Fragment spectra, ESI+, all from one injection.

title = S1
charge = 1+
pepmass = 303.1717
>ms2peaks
81.0699 <56> [C6H9+];
84.0810 <48> [C5H10N+];
95.0495 <62> [C6H7O+];
96.0807 <86> [C6H10N+];
120.0810 <80> [C8H10N+ (C9H13NO3 lost)];
121.0480 <39>;
121.0886 <81>;
124.0757 <268> [C7H10NO+ (C10H13NO2 lost)];
138.0915 <99> [C8H12NO+ (C9H11NO2 lost)];
168.0432 <44>;
180.1020 <1000> [C10H14NO2+ (C7H9NO lost)];
241.9396 <42>;
257.0827 <48>;
283.7101 <43>;
297.6974 <45>;
303.1695 <111> [precursor]
$$$$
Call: Tentative composition C17H23N2O3+. May be an in-source fragment. Retention 298 s.

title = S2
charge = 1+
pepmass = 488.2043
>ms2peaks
81.0699 <42> [C6H9+];
83.0491 <61> [C5H7O+];
84.0809 <50> [C5H10N+];
105.0700 <45> [C8H9+];
120.0810 <142> [C8H10N+];
124.0763 <48> [C7H10NO+];
126.0549 <82> [C6H8NO2+];
144.0812 <119> [C10H10N+];
146.0965 <133> [C10H12N+];
152.0707 <673> [C8H10NO2+];
178.0499 <102> [C9H8NO3+];
196.0610 <430> [C9H10NO4+];
271.1437 <123> [C16H19N2O2+];
283.1077 <264> [C16H15N2O3+];
343.1291 <1000> [C18H19N2O5+ (C6H11NO3 lost)];
371.1251 <82> [C19H19N2O6+ (C5H11NO2 lost)];
454.4131 <41>;
465.7206 <39>
$$$$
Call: C24H30N3O8+; most likely C24H29N3O8 as [M+H]+. No structure assigned. Likely class: Carboxylic acids and derivatives. Retention 303 s.

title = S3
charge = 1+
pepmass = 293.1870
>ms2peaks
55.0182 <40>;
55.0546 <98> [C4H7+];
67.0544 <33>;
79.0541 <23>;
81.0700 <50> [C6H9+];
83.0856 <114> [C6H11+];
91.0542 <25>;
95.0859 <23>;
105.0703 <31>;
107.0859 <36>;
108.0809 <745> [C7H10N+ (C9H15NO3 lost)];
122.0967 <58> [C8H12N+ (C8H13NO3 lost)];
126.0915 <47> [C7H12NO+ (C9H13NO2 lost)];
150.0917 <160> [C9H12NO+ (C7H13NO2 lost)];
168.1022 <1000> [C9H14NO2+ (C7H11NO lost)];
275.1749 <60> [C16H23N2O2+ (H2O lost)];
275.2000 <37>;
293.1859 <106> [precursor]
$$$$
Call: The ion is C16H25N2O3+. This scan alone may not settle the call. Retention 304 s.

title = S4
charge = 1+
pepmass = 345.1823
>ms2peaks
55.0546 <55> [C4H7+];
67.0544 <73> [C5H7+];
79.0543 <58> [C6H7+];
81.0700 <53> [C6H9+];
84.0809 <1000> [C5H10N+];
91.0543 <58> [C7H7+];
93.0704 <42> [C7H9+];
95.0857 <56> [C7H11+];
109.0651 <44> [C7H9O+];
126.0918 <118> [C7H12NO+];
174.0919 <116> [C11H12NO+ (C8H13NO3 lost)];
240.1387 <76> [C16H18NO+ (C3H7NO3 lost)];
257.1640 <100> [C16H21N2O+ (C3H4O3 lost)];
263.1647 <42> [C16H23O3+ (C3H2N2O lost)];
277.2318 <53>;
291.1948 <53>;
299.1758 <166> [C18H23N2O2+ (CH2O2 lost)];
345.1840 <234> [precursor]
$$$$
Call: Tentative composition C19H25N2O4+. Retention 304 s.

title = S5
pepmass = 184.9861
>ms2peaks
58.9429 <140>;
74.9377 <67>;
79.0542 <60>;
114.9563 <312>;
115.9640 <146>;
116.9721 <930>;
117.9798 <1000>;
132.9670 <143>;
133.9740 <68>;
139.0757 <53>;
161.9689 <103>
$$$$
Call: Likely inorganic or metal-containing ion. Retention 306 s.

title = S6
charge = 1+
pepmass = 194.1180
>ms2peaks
51.9469 <51>;
58.0655 <240> [C3H8N+ (C8H8O2 lost)];
58.0720 <51>;
69.8780 <58>;
107.0496 <146> [C7H7O+ (C4H9NO lost)];
135.0442 <1000> [C8H7O2+ (C3H9N lost)];
194.1179 <816> [precursor]
$$$$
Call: [M]+ of C11H16NO2; best candidate, uncertain: (4-carboxyphenyl)methyl-trimethylazanium, C[N+](C)(C)Cc1ccc(C(=O)O)cc1. Retention 306 s.
Chance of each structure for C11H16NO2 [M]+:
- (4-carboxyphenyl)methyl-trimethylazanium, C[N+](C)(C)Cc1ccc(C(=O)O)cc1: 0.57
- (3-carboxyphenyl)methyl-trimethylazanium, C[N+](C)(C)Cc1cccc(C(=O)O)c1: 0.06
- not listed: 0.37

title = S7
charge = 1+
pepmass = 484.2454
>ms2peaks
54.0287 <49>;
67.9770 <52>;
95.0854 <66> [C7H11+];
103.1330 <54>;
110.0601 <223> [C6H8NO+];
152.0708 <208> [C8H10NO2+];
166.0863 <139> [C9H12NO2+];
180.1024 <171> [C10H14NO2+];
185.1180 <85> [C10H17O3+];
271.1438 <148> [C16H19N2O2+];
303.1713 <99> [C17H23N2O3+ (C9H11NO3 lost)];
331.1661 <216> [C18H23N2O4+ (C8H11NO2 lost)];
359.1596 <1000> [C19H23N2O5+ (C7H11NO lost)];
484.2470 <79> [precursor]
$$$$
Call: C26H34N3O6+; most likely C26H33N3O6 as [M+H]+. No structure assigned. Retention 310 s.

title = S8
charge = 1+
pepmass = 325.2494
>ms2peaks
67.0545 <505> [C5H7+];
79.0543 <444> [C6H7+];
81.0700 <597> [C6H9+];
91.0544 <361> [C7H7+];
93.0700 <731> [C7H9+];
95.0857 <517> [C7H11+];
105.0701 <548> [C8H9+];
107.0857 <362> [C8H11+];
119.0859 <315> [C9H11+];
121.1014 <375> [C9H13+];
131.0858 <336> [C10H11+ (C8H22N2O3 lost)];
133.1013 <536> [C10H13+ (C8H20N2O3 lost)];
255.1743 <486>;
272.2012 <433> [C18H26NO+ (2 H2O + NH3 lost)];
273.1852 <1000>;
290.2115 <845> [C18H28NO2+ (H2O + NH3 lost)];
291.1950 <369>;
325.2478 <610> [precursor]
$$$$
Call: Tentative composition C18H33N2O3+. Retention 310 s.

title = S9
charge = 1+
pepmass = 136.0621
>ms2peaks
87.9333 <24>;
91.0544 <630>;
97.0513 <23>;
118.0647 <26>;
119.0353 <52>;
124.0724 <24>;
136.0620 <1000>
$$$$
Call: The ion is C5H6N5+. Retention 310 s.

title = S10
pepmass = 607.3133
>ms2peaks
71.0767 <54>;
120.0811 <82> [C8H10N+];
121.0882 <66>;
122.0600 <62> [C7H8NO+];
124.0759 <206> [C7H10NO+];
124.9566 <61>;
136.0761 <84> [C8H10NO+];
138.0910 <131> [C8H12NO+];
164.0713 <161> [C9H10NO2+];
180.1020 <1000> [C10H14NO2+];
234.8754 <66>;
303.1709 <596> [C17H23N2O3+];
482.2321 <158> [C31H32NO4+ (C2H11N3O3 lost)];
529.5604 <76>
$$$$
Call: C33H43N4O7+; most likely C33H42N4O7 as [M+H]+. No structure assigned. Retention 313 s.

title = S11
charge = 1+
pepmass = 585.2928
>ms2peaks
69.0339 <22>;
70.0653 <337> [C4H8N+];
74.0601 <32>;
86.0965 <49> [C5H12N+];
93.0702 <23>;
103.0544 <29>;
116.0708 <879> [C5H10NO2+];
120.0810 <1000> [C8H10N+];
140.0702 <32>;
154.0866 <76> [C8H12NO2+];
166.0865 <65> [C9H12NO2+];
182.0816 <268> [C9H12NO3+];
251.1393 <55> [C13H19N2O3+];
263.1393 <296> [C14H19N2O3+];
277.1545 <24>;
295.1654 <301> [C15H23N2O4+];
323.1606 <195> [C16H23N2O5+];
470.2291 <53> [C25H32N3O6+ (C5H9NO2 lost)]
$$$$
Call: C30H41N4O8+; most likely C30H40N4O8 as [M+H]+. No structure assigned. Likely class: Carboxylic acids and derivatives. Retention 317 s.

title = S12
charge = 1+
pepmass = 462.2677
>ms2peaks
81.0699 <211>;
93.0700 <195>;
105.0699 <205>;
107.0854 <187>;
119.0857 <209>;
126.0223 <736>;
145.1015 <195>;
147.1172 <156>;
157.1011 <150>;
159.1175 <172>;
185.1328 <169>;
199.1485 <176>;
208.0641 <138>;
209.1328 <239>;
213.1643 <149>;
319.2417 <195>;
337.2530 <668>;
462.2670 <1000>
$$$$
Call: Ranked ion formulas (unconfirmed): C26H40NO4S+ (100% of fragment height). If right, neutral C26H39NO4S, [M+H]+. Assuming C26H40NO4S+: assigned ions: 337.2530 C24H33O+, 319.2417 C24H31+, 213.1643 C16H21+, 209.1328 C16H17+, 208.0641 C7H14NO4S+, 199.1485 C15H19+, 185.1328 C14H17+, 159.1175 C12H15+, 157.1011 C12H13+, 147.1172 C11H15+, 145.1015 C11H13+, 126.0223 C2H8NO3S+, 119.0857 C9H11+, 107.0854 C8H11+, 105.0699 C8H9+, 93.0700 C7H9+, 81.0699 C6H9+. Retention 320 s.

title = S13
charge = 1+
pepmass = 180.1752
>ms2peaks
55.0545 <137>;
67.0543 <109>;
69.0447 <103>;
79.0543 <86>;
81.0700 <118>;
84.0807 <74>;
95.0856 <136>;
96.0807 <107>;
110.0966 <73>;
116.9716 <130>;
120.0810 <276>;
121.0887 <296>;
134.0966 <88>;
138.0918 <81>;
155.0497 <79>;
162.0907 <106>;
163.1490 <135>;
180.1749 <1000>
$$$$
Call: C12H22N+; most likely C12H21N as [M+H]+. No structure assigned. Retention 321 s.

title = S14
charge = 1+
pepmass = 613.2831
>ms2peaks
107.0857 <96> [C8H11+];
119.0856 <83> [C9H11+];
126.0221 <598> [C2H8NO3S+];
145.1012 <88> [C11H13+];
157.1013 <110> [C12H13+];
159.1171 <113> [C12H15+];
185.1329 <87> [C14H17+];
199.1485 <121> [C15H19+];
208.0640 <126> [C7H14NO4S+];
209.1326 <209>;
213.1642 <84> [C16H21+];
227.1436 <145> [C16H19O+];
319.2421 <165>;
337.2523 <320>;
462.2674 <1000>;
480.2779 <544>;
498.2885 <380>;
516.2987 <187> [C26H46NO7S+ (H3NO3S lost)]
$$$$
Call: [M+NH4]+ of C26H45NO10S2; a weak lead is 3-Sulfocholyltaurine, CC(CCC(=O)NCCS(=O)(=O)O)C1CCC2C3C(O)CC4CC(OS(=O)(=O)O)CCC4(C)C3CC(O)C12C or something close to it. Retention 322 s.
Chance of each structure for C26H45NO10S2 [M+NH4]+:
- 3-Sulfocholyltaurine, CC(CCC(=O)NCCS(=O)(=O)O)C1CCC2C3C(O)CC4CC(OS(=O)(=O)O)CCC4(C)C3CC(O)C12C: 0.26
- CC(CCC(=O)NCCS(=O)(=O)O)C1CCC2C3C(OS(=O)(=O)O)CC4CC(O)CCC4(C)C3CC(O)C12C: 0.16
- not listed: 0.58

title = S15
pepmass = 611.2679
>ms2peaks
120.0812 <42> [C8H10N+];
124.0760 <68> [C7H10NO+];
126.0221 <235> [C2H8NO3S+];
180.1021 <1000> [C10H14NO2+];
183.1174 <46> [C14H15+];
208.0643 <86> [C7H14NO4S+];
211.1489 <43> [C16H19+];
235.1482 <43>;
303.1711 <166> [C17H23N2O3+];
305.1863 <51> [C17H25N2O3+];
317.2273 <48>;
335.2374 <159>;
353.2468 <59>;
460.2511 <157> [C23H40O7S+•];
478.2624 <310>;
496.2733 <86>;
514.2848 <185> [C26H44NO7S+ (H3NO3S lost)];
531.3087 <53> [C26H47N2O7S+ (SO3 lost)]
$$$$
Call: C26H47N2O10S2+; most likely C26H43NO10S2 as [M+NH4]+. No structure assigned. Retention 323 s.
Chance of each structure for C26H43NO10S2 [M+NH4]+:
- CC(CCC(=O)NCCS(=O)(=O)O)C1CCC2C3C(=O)CC4CC(OS(=O)(=O)O)CCC4(C)C3CC(O)C12C (in silico): 0.06
- CC(CCC(=O)NCCS(=O)(=O)O)C1CCC2C3C(OS(=O)(=O)O)CC4CC(=O)CCC4(C)C3CC(O)C12C (in silico): 0.04
- not listed: 0.90

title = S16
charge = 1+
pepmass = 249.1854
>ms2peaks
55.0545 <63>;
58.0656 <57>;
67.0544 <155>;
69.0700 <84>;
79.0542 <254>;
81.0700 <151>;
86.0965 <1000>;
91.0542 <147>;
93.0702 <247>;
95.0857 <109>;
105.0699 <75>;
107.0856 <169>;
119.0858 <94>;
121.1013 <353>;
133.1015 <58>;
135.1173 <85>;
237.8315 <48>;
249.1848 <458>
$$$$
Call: By mass alone: 135.1173 C10H15+, 133.1015 C10H13+, 121.1013 C9H13+, 119.0858 C9H11+, 107.0856 C8H11+, 105.0699 C8H9+, 95.0857 C7H11+, 93.0702 C7H9+, 91.0542 C7H7+, 86.0965 C5H12N+, 81.0700 C6H9+, 79.0542 C6H7+, 69.0700 C5H9+, 67.0544 C5H7+, 58.0656 C3H8N+, 55.0545 C4H7+. Retention 328 s.

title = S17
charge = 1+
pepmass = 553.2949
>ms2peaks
58.0653 <57> [C3H8N+];
60.0811 <146> [C3H10N+];
67.0544 <59> [C5H7+];
79.0544 <85> [C6H7+];
81.0700 <56> [C6H9+];
84.0808 <100> [C5H10N+];
85.0285 <973> [C4H5O2+];
91.0544 <131> [C7H7+];
93.0699 <58> [C7H9+];
105.0701 <82> [C8H9+];
117.0701 <75> [C9H9+];
119.0857 <49> [C9H11+];
122.0271 <61> [C3H8NO2S+];
130.0866 <111> [C6H12NO2+];
131.0860 <56> [C10H11+];
144.1021 <100> [C7H14NO2+];
331.1901 <52>;
553.2945 <1000> [precursor]
$$$$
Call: Tentative composition C26H46N2NaO7S+. This ion alone may not settle the call. Retention 331 s.

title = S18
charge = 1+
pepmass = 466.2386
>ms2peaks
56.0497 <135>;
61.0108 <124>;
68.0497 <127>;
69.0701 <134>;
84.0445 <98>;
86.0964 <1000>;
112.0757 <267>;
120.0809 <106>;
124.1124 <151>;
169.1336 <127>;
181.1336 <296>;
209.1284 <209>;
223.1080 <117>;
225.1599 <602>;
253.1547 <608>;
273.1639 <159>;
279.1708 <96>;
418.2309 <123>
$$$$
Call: Ranked ion formulas (unconfirmed): C23H36N3O5S+ (100% of fragment height). By mass alone: 124.1124 C8H14N+, 120.0809 C8H10N+, 86.0964 C5H12N+, 84.0445 C4H6NO+, 69.0701 C5H9+, 68.0497 C4H6N+, 56.0497 C3H6N+. Retention 335 s.

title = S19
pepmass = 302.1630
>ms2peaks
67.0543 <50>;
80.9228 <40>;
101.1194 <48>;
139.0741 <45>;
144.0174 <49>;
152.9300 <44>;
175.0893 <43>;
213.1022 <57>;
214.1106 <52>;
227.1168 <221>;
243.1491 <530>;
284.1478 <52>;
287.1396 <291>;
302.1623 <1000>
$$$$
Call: Likely calcium adduct ion: CaC11H26N4O3+. Retention 335 s.

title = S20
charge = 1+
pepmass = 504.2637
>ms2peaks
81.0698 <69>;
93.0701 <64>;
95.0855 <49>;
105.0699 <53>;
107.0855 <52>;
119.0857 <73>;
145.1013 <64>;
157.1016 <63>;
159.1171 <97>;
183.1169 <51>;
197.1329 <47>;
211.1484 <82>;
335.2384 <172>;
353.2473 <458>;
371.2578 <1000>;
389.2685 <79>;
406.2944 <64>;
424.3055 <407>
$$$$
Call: Tentative composition C24H42NO8S+. Retention 336 s.

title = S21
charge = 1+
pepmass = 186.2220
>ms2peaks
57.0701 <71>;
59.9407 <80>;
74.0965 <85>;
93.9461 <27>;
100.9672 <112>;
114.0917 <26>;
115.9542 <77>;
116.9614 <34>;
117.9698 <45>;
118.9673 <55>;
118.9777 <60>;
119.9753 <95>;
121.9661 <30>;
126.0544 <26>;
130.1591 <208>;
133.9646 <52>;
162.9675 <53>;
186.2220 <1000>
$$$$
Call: The ion is C12H28N+. Retention 336 s.

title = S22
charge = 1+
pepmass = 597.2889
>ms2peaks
81.0703 <79> [C6H9+];
91.0544 <86> [C7H7+];
92.0073 <77>;
93.0703 <73> [C7H9+];
95.0854 <103> [C7H11+];
105.0699 <85> [C8H9+];
119.0860 <110> [C9H11+];
126.0221 <431> [C2H8NO3S+];
133.1018 <76> [C10H13+];
147.1169 <109> [C11H15+];
161.1342 <70>;
187.1486 <77> [C14H19+];
201.1638 <101> [C15H21+];
463.2728 <165> [C23H43O7S+ (C3H6N2O2S lost)];
464.2829 <1000>;
482.2910 <120>;
514.3583 <69>;
583.9045 <75>
$$$$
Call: [M+NH4]+ of C26H45NO9S2; probably Taurochenodeoxycholic acid 3-sulfate, CC(CCC(=O)NCCS(=O)(=O)O)C1CCC2C3C(O)CC4CC(OS(=O)(=O)O)CCC4(C)C3CCC12C or a near isomer. Likely class: Steroids and steroid derivatives. Retention 338 s.
Chance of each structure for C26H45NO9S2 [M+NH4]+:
- Taurochenodeoxycholic acid 3-sulfate, CC(CCC(=O)NCCS(=O)(=O)O)C1CCC2C3C(O)CC4CC(OS(=O)(=O)O)CCC4(C)C3CCC12C: 0.28
- taurodeoxycholic acid 3-sulfate, CC(CCC(=O)NCCS(=O)(=O)O)C1CCC2C3CCC4CC(OS(=O)(=O)O)CCC4(C)C3CC(O)C12C: 0.13
- Taurochenodeoxycholic acid 7-sulfate, CC(CCC(=O)NCCS(=O)(=O)O)C1CCC2C3C(OS(=O)(=O)O)CC4CC(O)CCC4(C)C3CCC12C: 0.08
- not listed: 0.51

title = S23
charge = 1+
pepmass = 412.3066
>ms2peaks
81.0700 <90> [C6H9+];
93.0701 <110> [C7H9+];
95.0853 <67> [C7H11+];
105.0701 <145> [C8H9+];
107.0857 <119> [C8H11+];
119.0857 <106> [C9H11+];
131.0863 <67> [C10H11+];
133.1013 <82> [C10H13+];
145.1012 <73> [C11H13+];
147.1172 <73> [C11H15+];
159.1167 <85> [C12H15+];
171.1170 <139> [C13H15+];
213.1281 <60> [C15H17O+ (C8H25NO4 lost)];
213.1640 <91> [C16H21+ (C7H21NO5 lost)];
281.2267 <99> [C21H29+ (C2H13NO5 lost)];
323.2378 <96> [C23H31O+ (H11NO4 lost)];
341.2471 <1000> [C23H33O2+ (H9NO3 lost)];
359.2579 <543> [C23H35O3+ (2 H2O + NH3 lost)]
$$$$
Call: [M+NH4]+ of C23H38O5; best candidate, uncertain: Norcholic acid, CC(CC(=O)O)C1CCC2C3C(O)CC4CC(O)CCC4(C)C3CC(O)C12C. Retention 340 s.
Chance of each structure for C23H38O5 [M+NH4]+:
- Norcholic acid, CC(CC(=O)O)C1CCC2C3C(O)CC4CC(O)CCC4(C)C3CC(O)C12C: 0.52
- CC(CCC(=O)O)C1CCC2C1C(O)CC1C2C(O)CC2CC(O)CCC21C: 0.08
- CC(CCC(=O)O)C1CCC2C3C(O)CC4CC(O)CCC4C3CC(O)C12C: 0.05
- Noravicholic acid, CC(CC(=O)O)C1C(O)CC2C3C(O)CC4CC(O)CCC4(C)C3CCC21C: 0.04
- CC(CCC(=O)O)C1C(O)CC2C1CCC1C2C(O)CC2CC(O)CCC21C: 0.04
- not listed: 0.27

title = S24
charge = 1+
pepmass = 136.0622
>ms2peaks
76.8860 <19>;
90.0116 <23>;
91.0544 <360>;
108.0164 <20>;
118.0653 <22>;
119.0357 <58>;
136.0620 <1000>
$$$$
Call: The ion is C5H6N5+. Retention 340 s.

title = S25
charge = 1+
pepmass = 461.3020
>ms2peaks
69.0700 <204> [C5H9+];
82.0652 <73> [C5H8N+];
84.0809 <1000> [C5H10N+];
95.0856 <68> [C7H11+];
105.0701 <69> [C8H9+];
128.0710 <51> [C6H10NO2+];
128.1069 <62> [C7H14NO+];
130.0867 <159> [C6H12NO2+];
133.0651 <97> [C9H9O+];
208.0972 <70> [C11H14NO3+];
274.1438 <350> [C16H20NO3+ (C10H21NO2 lost)];
337.1760 <377> [C17H25N2O5+ (C9H16 lost)];
375.2265 <147> [C21H31N2O4+ (C5H10O lost)];
393.2386 <404> [C21H33N2O5+ (C5H8 lost)];
405.2362 <122>;
443.2405 <71>;
443.2940 <58>;
461.3034 <269> [precursor]
$$$$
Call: C26H41N2O5+; most likely C26H40N2O5 as [M+H]+. No structure assigned. Retention 342 s.

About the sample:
Species: Mus musculus
Acquired on: Q Exactive
Strain: C57BL/6J
Method: Q Exactive
Material: feces
Project: Hyperglycemic Gut Antibiotic Resilience
